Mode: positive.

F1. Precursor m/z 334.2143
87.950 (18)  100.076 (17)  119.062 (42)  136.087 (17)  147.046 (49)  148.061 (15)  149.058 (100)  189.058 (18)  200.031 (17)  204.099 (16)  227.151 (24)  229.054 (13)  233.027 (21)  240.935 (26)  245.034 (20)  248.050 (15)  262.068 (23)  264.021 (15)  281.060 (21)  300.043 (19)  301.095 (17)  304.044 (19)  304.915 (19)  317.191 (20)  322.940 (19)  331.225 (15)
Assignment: Best ion formula, uncertain: C18H28N3O3+. A better scan would help confirm this. Some main peaks are unassigned, so the spectrum may be mixed. RT 1.4 min.

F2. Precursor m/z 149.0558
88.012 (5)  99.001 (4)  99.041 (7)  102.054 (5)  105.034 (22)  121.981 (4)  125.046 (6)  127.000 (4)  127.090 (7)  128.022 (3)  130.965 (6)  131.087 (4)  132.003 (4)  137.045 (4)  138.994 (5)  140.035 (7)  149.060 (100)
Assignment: Low-mass fragments fit 102.054 C4H8NO2+. Formula: undetermined. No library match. RT 1.2 min.

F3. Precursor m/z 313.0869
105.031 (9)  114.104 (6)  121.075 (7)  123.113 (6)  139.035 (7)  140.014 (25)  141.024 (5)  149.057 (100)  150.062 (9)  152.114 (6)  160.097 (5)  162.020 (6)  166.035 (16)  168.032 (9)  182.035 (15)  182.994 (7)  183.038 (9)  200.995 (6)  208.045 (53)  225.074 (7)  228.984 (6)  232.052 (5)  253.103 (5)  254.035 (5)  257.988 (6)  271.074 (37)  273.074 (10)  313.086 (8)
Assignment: Composition C13H17N2O5S+; not identified further. A better scan would help confirm this. RT 1.6 min.

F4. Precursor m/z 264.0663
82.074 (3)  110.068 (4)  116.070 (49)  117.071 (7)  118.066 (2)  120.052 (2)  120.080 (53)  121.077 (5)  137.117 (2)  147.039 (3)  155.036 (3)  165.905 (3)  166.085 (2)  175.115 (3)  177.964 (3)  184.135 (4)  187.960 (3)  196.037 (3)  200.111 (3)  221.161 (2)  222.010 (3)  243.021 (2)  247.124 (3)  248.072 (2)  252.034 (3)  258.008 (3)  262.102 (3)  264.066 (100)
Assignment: Ranked ion formulas (unconfirmed): C16H10NO3+ (40% of fragment height). The first would be C16H9NO3 as [M+H]+. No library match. RT 2.1 min.

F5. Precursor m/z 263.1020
84.959 (6)  91.054 (14)(C7H7+)  97.986 (8)  116.071 (7)(C5H10NO2+)  120.084 (20)  122.028 (7)  130.064 (19)(C9H8N+)  131.057 (6)  168.987 (8)  175.086 (29)(C10H11N2O+ (loss of C3H4O3))  178.981 (9)  182.066 (5)  192.974 (9)  198.014 (9)  198.102 (9)  203.080 (21)  205.093 (6)  213.979 (7)  235.106 (8)(C12H15N2O3+ (loss of CO))  241.031 (7)  244.117 (8)  245.013 (8)  245.066 (8)  245.093 (100)(C13H13N2O3+ (loss of H2O))  245.874 (13)  246.102 (21)  251.081 (15)
Assignment: Best ion formula, uncertain: C13H15N2O4+. (p = 0.53). RT 1.7 min.

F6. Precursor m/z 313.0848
105.033 (8)(C7H5O+)  110.054 (3)  140.016 (3)  149.059 (100)(C9H9O2+)  150.063 (5)  156.015 (3)  166.028 (10)  167.020 (3)  180.104 (3)  182.025 (3)  183.027 (3)  190.032 (3)  190.962 (4)  198.996 (4)  208.043 (20)(C10H10NO2S+)  209.051 (5)  210.016 (4)  235.028 (4)  245.059 (3)  254.966 (3)  257.104 (3)  271.069 (5)  291.896 (3)  299.072 (3)  306.939 (3)  308.928 (3)  308.982 (3)  313.082 (13)
Assignment: [M+H]+ of C13H16N2O5S; best candidate, uncertain: Acetaminophen mercapturate, CC(=O)Nc1ccc(O)c(SCC(NC(C)=O)C(=O)O)c1. Likely class: Carboxylic acids and derivatives. A better scan would help confirm this. (p = 0.69). RT 1.5 min.
Ranked candidates for C13H16N2O5S [M+H]+: Acetaminophen mercapturate, CC(=O)Nc1ccc(O)c(SCC(NC(C)=O)C(=O)O)c1 0.69 | other 0.31

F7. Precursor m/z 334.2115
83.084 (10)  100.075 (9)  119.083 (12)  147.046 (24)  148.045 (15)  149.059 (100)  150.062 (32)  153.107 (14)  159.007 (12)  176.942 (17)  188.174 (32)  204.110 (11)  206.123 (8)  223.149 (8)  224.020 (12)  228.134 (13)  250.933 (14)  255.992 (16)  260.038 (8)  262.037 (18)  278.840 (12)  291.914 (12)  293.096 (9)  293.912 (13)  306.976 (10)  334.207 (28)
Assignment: Best ion formula, uncertain: C18H28N3O3+. A better scan would help confirm this. RT 1.5 min.

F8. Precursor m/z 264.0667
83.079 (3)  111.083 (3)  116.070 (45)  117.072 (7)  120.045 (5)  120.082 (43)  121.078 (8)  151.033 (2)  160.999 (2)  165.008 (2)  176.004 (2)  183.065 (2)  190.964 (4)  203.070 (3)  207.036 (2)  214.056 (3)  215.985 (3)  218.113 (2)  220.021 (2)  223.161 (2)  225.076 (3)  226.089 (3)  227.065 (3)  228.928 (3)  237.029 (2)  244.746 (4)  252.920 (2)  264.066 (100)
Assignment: Ranked ion formulas (unconfirmed): C13H11FNO4+ (42% of fragment height). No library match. RT 2.1 min.

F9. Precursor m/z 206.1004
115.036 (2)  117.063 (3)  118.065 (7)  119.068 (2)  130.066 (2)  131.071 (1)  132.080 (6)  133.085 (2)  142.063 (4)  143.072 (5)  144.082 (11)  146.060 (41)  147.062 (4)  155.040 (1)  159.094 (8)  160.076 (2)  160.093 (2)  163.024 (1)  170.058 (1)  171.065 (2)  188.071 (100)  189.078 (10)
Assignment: Low-mass fragments fit 144.082 C10H10N+, 118.065 C8H8N+. Formula: undetermined. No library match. RT 0.9 min.

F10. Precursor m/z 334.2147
105.033 (22)(C7H5O+)  117.003 (19)  119.055 (13)  149.060 (100)(C9H9O2+)  150.066 (52)(C7H8N3O+)  151.058 (11)  169.053 (19)  178.003 (18)  188.172 (15)  248.990 (17)  272.230 (14)  275.979 (15)  281.156 (13)  303.119 (30)  317.103 (20)  334.210 (37)(C18H28N3O3+ precursor)
Assignment: Best ion formula, uncertain: C18H28N3O3+. A better scan would help confirm this. (p = 0.62). RT 1.4 min.

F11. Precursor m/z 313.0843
97.990 (6)  121.010 (5)(C7H5S+)  123.037 (5)  133.057 (5)  136.007 (6)(C3H6NO3S+)  139.043 (6)(C4H11O3S+)  140.020 (24)  147.043 (10)(C9H7O2+)  149.059 (100)(C9H9O2+)  150.058 (8)(C5H12NO2S+)  164.016 (5)(C8H6NOS+)  165.130 (9)  166.032 (20)(C8H8NOS+)  177.011 (9)(C8H5N2OS+)  190.031 (5)(C10H8NOS+)  208.015 (7)  208.040 (19)  211.057 (7)  213.063 (5)  217.963 (6)  225.066 (9)(C13H9N2O2+ (loss of H8O3S))  271.073 (12)(C11H15N2O4S+ (loss of C2H2O))  285.949 (7)  293.107 (5)  295.079 (9)  297.086 (6)  311.312 (6)  313.087 (12)(C13H17N2O5S+ precursor)
Assignment: [M+H]+ of C13H16N2O5S; best candidate, uncertain: Acetaminophen mercapturate, CC(=O)Nc1ccc(O)c(SCC(NC(C)=O)C(=O)O)c1. Likely class: Carboxylic acids and derivatives. A better scan would help confirm this. (p = 0.70). RT 1.5 min.
Ranked candidates for C13H16N2O5S [M+H]+: Acetaminophen mercapturate, CC(=O)Nc1ccc(O)c(SCC(NC(C)=O)C(=O)O)c1 0.70 | other 0.30

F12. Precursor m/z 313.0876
95.048 (4)  105.032 (15)  130.046 (9)  140.017 (8)(C6H6NOS+)  149.059 (100)(C9H9O2+)  150.105 (5)  155.109 (4)  166.034 (15)  169.047 (6)  172.959 (5)  182.022 (4)  194.039 (5)  197.003 (6)(C7H5N2O3S+)  208.043 (17)(C10H10NO2S+)  209.036 (4)  210.063 (4)  211.050 (5)(C12H7N2O2+)  214.996 (4)  220.913 (5)  221.089 (5)  225.067 (15)(C13H9N2O2+ (loss of H8O3S))  244.924 (5)  254.055 (5)  266.949 (6)  267.084 (4)  271.071 (13)  295.978 (4)  313.083 (5)(C13H17N2O5S+ precursor)
Assignment: [M+H]+ of C13H16N2O5S; best candidate, uncertain: Acetaminophen mercapturate, CC(=O)Nc1ccc(O)c(SCC(NC(C)=O)C(=O)O)c1. Likely class: Carboxylic acids and derivatives. A better scan would help confirm this. (p = 0.67). RT 1.5 min.
Ranked candidates for C13H16N2O5S [M+H]+: Acetaminophen mercapturate, CC(=O)Nc1ccc(O)c(SCC(NC(C)=O)C(=O)O)c1 0.67 | other 0.33

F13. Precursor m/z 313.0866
84.957 (5)  105.032 (8)(C7H5O+)  116.985 (5)  140.018 (9)  141.091 (6)(C8H13O2+)  149.008 (7)  149.059 (100)(C9H9O2+)  166.033 (13)(C8H8NOS+)  167.034 (5)  182.021 (8)  207.182 (5)  208.022 (6)  208.045 (31)  223.989 (5)  225.068 (12)  226.070 (6)  229.073 (5)  251.043 (5)  263.149 (5)  270.098 (6)  271.067 (9)  272.961 (5)  275.132 (5)  282.078 (7)  288.932 (6)  296.076 (5)  311.152 (7)  313.086 (17)(C13H17N2O5S+ precursor)
Assignment: [M+H]+ of C13H16N2O5S; best candidate, uncertain: Acetaminophen mercapturate, CC(=O)Nc1ccc(O)c(SCC(NC(C)=O)C(=O)O)c1. Likely class: Carboxylic acids and derivatives. A better scan would help confirm this. (p = 0.69). RT 1.6 min.
Ranked candidates for C13H16N2O5S [M+H]+: Acetaminophen mercapturate, CC(=O)Nc1ccc(O)c(SCC(NC(C)=O)C(=O)O)c1 0.69 | other 0.31

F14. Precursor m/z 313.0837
105.033 (13)(C7H5O+)  110.058 (4)  116.066 (4)  120.089 (7)  133.102 (5)(C10H13+)  140.017 (5)(C6H6NOS+)  149.009 (4)  149.059 (100)(C9H9O2+)  150.062 (4)  166.039 (9)  182.026 (8)(C8H8NO2S+)  184.022 (5)(C11H6NS+)  187.113 (4)  201.004 (5)  203.017 (4)(C11H7O2S+)  203.056 (4)  205.016 (5)(C7H9O5S+)  208.042 (12)(C10H10NO2S+)  219.215 (5)  229.076 (4)  243.089 (6)  250.029 (5)  250.928 (4)  251.947 (6)  253.065 (6)(C11H13N2O3S+ (loss of C2H4O2))  271.078 (13)  289.993 (4)  311.249 (5)
Assignment: [M+H]+ of C13H16N2O5S; best candidate, uncertain: Acetaminophen mercapturate, CC(=O)Nc1ccc(O)c(SCC(NC(C)=O)C(=O)O)c1. A better scan would help confirm this. (p = 0.67). RT 1.5 min.
Ranked candidates for C13H16N2O5S [M+H]+: Acetaminophen mercapturate, CC(=O)Nc1ccc(O)c(SCC(NC(C)=O)C(=O)O)c1 0.67 | other 0.33

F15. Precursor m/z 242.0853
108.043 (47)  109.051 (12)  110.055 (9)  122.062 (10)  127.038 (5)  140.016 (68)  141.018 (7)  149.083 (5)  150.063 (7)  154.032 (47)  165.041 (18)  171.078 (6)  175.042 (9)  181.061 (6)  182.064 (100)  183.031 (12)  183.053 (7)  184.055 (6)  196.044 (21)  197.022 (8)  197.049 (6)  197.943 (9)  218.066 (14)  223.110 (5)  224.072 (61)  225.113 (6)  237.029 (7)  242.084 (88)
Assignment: Losses from the precursor: C2H6O to 196.044, C2H4O2 to 182.064. Formula: undetermined. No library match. RT 2.1 min.

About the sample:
Sample origin: Homo sapiens
Mass spectrometer: impact
Extract: ethanol-water (9:1)
Time: day 6
Method: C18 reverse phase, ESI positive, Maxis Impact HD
Clinical group: healthy
Material: feces
Dataset: Malawi Legume Study
MassIVE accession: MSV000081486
